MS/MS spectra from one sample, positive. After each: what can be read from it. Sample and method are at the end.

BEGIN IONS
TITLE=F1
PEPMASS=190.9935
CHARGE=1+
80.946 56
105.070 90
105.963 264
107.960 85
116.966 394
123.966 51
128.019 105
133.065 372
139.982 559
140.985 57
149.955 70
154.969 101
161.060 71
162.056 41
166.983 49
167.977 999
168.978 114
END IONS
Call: Likely inorganic or metal-containing ion. Eluted at 86 s.

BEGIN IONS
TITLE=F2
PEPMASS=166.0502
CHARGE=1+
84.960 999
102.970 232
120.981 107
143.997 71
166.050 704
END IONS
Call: Reads as calcium adduct ion (CaC2H12N3O3+). Eluted at 86 s.

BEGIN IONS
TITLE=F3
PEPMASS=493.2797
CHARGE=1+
112.113 56 C7H14N+
124.087 460 C6H10N3+
155.119 124
175.953 59
202.834 56
247.079 59
251.072 179
265.088 214 C20H11N+•
348.134 61 C20H18N3O3+
464.261 227
493.282 999 C28H37N4O4+ (precursor)
END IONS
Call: Tentatively O=C1C2c3cc(ccc3OC2c2ccc(O)cc2)C2CC(O)=NCCCN1CCCCNCCCN2 or a related isomer (C28H36N4O4, [M+H]+). This scan alone may not settle the call. Eluted at 86 s.
Candidates for C28H36N4O4 [M+H]+, with the chance of each: O=C1C2c3cc(ccc3OC2c2ccc(O)cc2)C2CC(O)=NCCCN1CCCCNCCCN2 34%; O=C1CC2NCCCNCCCCN(CCCN1)C(=O)C1c3c(cccc32)OC1c1ccc(O)cc1 10%; O=C1CC2NCCCNCCCCN(CCCN1)C(=O)C=Cc1ccc(O)c(c1)Oc1ccc2cc1 5%; none of these 51%

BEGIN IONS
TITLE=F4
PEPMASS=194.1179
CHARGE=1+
89.060 21
107.049 34 C7H7O+ loss of C4H9NO
109.959 24
113.964 42
131.974 22
135.044 508 C8H7O2+ loss of C3H9N
136.048 47
150.055 48 C8H8NO2+ loss of C3H8
178.050 71
194.118 999 C11H16NO2+ (precursor)
END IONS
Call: Tentative composition C11H16NO2+. Eluted at 87 s.

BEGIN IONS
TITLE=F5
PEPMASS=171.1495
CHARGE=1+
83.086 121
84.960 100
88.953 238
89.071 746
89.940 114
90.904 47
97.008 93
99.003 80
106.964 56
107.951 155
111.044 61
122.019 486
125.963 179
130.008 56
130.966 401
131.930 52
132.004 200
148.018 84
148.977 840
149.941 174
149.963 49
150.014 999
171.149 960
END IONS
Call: Tentative composition C9H19N2O+. This scan alone may not settle the call. Some main peaks are unassigned, so the spectrum may be mixed. Eluted at 87 s.

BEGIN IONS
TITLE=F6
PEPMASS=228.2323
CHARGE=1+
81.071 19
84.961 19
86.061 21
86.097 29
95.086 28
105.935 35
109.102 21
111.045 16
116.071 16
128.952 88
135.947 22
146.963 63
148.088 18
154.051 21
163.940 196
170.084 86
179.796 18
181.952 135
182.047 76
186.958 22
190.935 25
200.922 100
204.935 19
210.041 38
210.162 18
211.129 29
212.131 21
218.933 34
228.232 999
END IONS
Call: Likely inorganic or metal-containing ion. Eluted at 87 s.

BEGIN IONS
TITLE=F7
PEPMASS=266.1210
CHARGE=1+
84.961 43
120.081 106 C8H10N+
147.044 459 C9H7O2+
148.049 51
204.102 999 C12H14NO2+ loss of C2H6S
205.105 165
220.910 56
244.889 42
END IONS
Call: Likely formula C14H20NO2S ([M]+, ion C14H20NO2S+). Eluted at 87 s.
Candidates for C14H20NO2S [M]+, with the chance of each: C[S+](C)CCCNC(=O)C=Cc1ccc(O)cc1 (in silico) 24%; none of these 76%

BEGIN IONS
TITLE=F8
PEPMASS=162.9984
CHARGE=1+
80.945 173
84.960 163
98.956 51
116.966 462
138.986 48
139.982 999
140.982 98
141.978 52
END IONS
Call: Likely inorganic or metal-containing ion. Eluted at 88 s.

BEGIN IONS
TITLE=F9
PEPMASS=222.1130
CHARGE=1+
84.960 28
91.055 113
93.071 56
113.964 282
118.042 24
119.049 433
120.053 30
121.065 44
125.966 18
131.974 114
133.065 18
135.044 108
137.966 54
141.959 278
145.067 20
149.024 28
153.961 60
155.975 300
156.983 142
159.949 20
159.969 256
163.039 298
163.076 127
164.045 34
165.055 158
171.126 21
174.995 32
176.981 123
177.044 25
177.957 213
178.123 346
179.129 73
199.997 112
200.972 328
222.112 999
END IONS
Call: Composition C12H16NO3+; not identified further. Eluted at 88 s.

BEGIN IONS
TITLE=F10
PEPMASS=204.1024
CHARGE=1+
84.960 80
116.967 62
128.952 48
139.982 490
140.984 50
141.978 154
146.060 91 C9H8NO+ loss of C3H6O
146.963 51
147.044 782 C9H7O2+ loss of C3H7N
148.049 79
150.033 46
163.001 55
163.942 80
181.953 68
188.071 144 C11H10NO2+ loss of CH4
204.102 999 C12H14NO2+ (precursor)
END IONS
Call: Likely formula C12H13NO2 ([M+H]+, ion C12H14NO2+). Eluted at 89 s.
Candidates, with the chance of each: N-cyclopropyl-3-(4-hydroxyphenyl)prop-2-enamide, O=C(C=Cc1ccc(O)cc1)NC1CC1 as [M+H]+ 46%; 3-(4-hydroxyphenyl)-N-prop-2-enylprop-2-enamide, C=CCNC(=O)C=Cc1ccc(O)cc1 as [M+H]+ 4%; 3-(4-hydroxyphenyl)-N-[(2R)-2-hydroxypropyl]prop-2-enamide, CC(O)CNC(=O)C=Cc1ccc(O)cc1 as [M+H-H2O]+ 4%; none of these 46%

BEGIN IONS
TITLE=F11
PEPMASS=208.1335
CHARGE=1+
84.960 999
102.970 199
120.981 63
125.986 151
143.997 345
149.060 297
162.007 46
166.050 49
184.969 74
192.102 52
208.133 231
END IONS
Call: Tentative composition C12H18NO2+. Some main peaks are unassigned, so the spectrum may be mixed. Eluted at 89 s.

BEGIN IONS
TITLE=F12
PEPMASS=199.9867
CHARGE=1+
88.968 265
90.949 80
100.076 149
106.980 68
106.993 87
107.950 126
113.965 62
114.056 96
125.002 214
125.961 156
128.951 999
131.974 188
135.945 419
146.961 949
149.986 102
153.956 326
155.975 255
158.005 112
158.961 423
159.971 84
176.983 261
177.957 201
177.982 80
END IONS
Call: Likely inorganic or metal-containing ion. Eluted at 89 s.

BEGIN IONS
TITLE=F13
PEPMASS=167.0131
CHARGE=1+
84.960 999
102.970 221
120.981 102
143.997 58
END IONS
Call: Likely inorganic or metal-containing ion. Eluted at 89 s.

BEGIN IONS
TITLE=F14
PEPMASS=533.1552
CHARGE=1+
76.022 45 C2H6NS+
84.045 42 C4H6NO+
85.040 45 C3H5N2O+
125.873 40
130.051 149 C5H8NO3+
131.046 44 C4H7N2O3+
138.056 69
162.024 64
166.052 196
170.029 61 C3H8NO7+
177.033 388
179.051 266 C8H9N3S+•
196.043 999 C9H10NO2S+
197.048 89
198.025 243 C4H8NO8+
199.027 56
210.025 259 C5H8NO8+
231.047 167 C13H11O2S+
233.062 84 C4H13N2O9+
234.026 49 C7H8NO8+
251.052 197
287.058 86
299.069 382 C12H15N2O5S+
300.074 56
337.053 62
404.117 76
458.127 56
522.145 46
END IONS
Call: Likely formula C20H28N4O11S ([M+H]+, ion C20H29N4O11S+). Likely class: Carboxylic acids and derivatives. Eluted at 90 s.

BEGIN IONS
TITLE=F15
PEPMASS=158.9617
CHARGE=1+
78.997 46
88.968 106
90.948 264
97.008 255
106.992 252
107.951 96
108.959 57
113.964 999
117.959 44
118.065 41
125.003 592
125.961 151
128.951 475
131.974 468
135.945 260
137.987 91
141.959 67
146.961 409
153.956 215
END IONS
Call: Likely inorganic or metal-containing ion. Eluted at 90 s.

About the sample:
Sample origin: Zea mays
Acquired on: Q-Exactive
Preparation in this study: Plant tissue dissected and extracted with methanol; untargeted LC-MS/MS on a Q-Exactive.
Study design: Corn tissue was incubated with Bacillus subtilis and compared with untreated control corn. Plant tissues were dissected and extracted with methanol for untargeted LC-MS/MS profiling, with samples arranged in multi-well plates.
Treatment: untreated control
Material: corn plant tissue
Extract: methanol
Dataset: Corn-Bacillus Interaction V
